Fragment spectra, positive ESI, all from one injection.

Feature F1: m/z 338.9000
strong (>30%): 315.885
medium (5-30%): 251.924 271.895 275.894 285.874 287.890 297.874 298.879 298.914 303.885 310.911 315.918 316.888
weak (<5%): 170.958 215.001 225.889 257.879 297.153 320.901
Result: Likely inorganic or metal-containing ion. Retention time: 13.2 min.

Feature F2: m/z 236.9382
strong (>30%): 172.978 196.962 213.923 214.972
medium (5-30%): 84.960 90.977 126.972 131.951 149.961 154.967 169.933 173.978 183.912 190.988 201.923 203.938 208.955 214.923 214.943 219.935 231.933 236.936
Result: Likely inorganic or metal-containing ion. Retention time: 13.2 min.

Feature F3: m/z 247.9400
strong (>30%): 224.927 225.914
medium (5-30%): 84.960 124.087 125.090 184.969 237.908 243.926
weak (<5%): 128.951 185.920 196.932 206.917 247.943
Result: Likely inorganic or metal-containing ion. Retention time: 13.3 min.

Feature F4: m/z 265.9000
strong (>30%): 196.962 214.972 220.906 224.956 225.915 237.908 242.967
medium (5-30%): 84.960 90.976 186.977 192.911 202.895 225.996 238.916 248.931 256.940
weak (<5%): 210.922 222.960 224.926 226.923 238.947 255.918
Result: Likely inorganic or metal-containing ion. Retention time: 13.3 min.

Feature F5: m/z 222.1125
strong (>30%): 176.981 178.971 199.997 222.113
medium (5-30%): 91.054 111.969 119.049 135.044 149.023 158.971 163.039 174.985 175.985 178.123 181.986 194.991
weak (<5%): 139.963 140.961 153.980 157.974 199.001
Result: Ion formula probably C12H16NO3+. This spectrum alone may not be enough to confirm it. Some main peaks are unassigned, so the spectrum may be mixed. Retention time: 13.2 min.

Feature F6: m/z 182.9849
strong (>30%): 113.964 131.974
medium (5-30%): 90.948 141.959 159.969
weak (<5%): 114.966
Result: Likely inorganic or metal-containing ion. Retention time: 13.3 min.

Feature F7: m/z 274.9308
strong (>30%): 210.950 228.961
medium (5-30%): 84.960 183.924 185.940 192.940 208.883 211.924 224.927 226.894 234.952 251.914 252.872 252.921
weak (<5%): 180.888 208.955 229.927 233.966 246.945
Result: Likely inorganic or metal-containing ion. Retention time: 13.3 min.

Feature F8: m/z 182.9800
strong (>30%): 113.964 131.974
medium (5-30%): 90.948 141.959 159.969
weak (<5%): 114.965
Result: Likely inorganic or metal-containing ion. Retention time: 13.2 min.

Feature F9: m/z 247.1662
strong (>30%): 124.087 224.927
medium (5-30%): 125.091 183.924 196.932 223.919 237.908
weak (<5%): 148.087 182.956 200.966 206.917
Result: Ion formula probably C12H19N6+. This spectrum alone may not be enough to confirm it. Some main peaks are unassigned, so the spectrum may be mixed. Retention time: 13.2 min.

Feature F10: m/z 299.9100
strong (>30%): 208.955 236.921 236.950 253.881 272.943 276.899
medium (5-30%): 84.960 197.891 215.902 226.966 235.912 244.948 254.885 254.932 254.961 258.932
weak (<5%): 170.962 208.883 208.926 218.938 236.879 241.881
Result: Likely inorganic or metal-containing ion. Retention time: 13.3 min.

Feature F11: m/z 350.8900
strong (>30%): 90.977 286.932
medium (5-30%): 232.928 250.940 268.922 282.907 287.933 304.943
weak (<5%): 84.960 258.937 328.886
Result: Likely inorganic or metal-containing ion. Retention time: 13.2 min.

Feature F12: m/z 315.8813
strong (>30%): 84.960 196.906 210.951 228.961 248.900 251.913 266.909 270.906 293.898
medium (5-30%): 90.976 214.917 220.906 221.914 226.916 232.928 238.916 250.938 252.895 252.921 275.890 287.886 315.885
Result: Likely inorganic or metal-containing ion. A better scan would help confirm this. Retention time: 13.3 min.

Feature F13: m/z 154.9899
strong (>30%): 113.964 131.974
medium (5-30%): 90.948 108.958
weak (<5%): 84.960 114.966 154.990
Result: Likely inorganic or metal-containing ion. Retention time: 13.3 min.

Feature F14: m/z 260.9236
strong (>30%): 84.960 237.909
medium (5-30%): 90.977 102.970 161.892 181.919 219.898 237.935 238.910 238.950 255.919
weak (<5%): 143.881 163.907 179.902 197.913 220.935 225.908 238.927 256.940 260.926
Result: Likely inorganic or metal-containing ion. Retention time: 13.3 min.

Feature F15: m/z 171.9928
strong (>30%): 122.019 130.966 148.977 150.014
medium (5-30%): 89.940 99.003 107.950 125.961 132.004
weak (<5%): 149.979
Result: Likely inorganic or metal-containing ion. Retention time: 13.3 min.

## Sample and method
Source given for the study: environmental samples
Mass spectrometer: Q Exactive
Preparation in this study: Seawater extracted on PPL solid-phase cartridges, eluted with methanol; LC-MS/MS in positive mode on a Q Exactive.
Material: seawater dissolved organic matter
Extract: PPL solid-phase extraction
Method: positive mode
Project: Marine DOM Hawaii K-Bay Survey
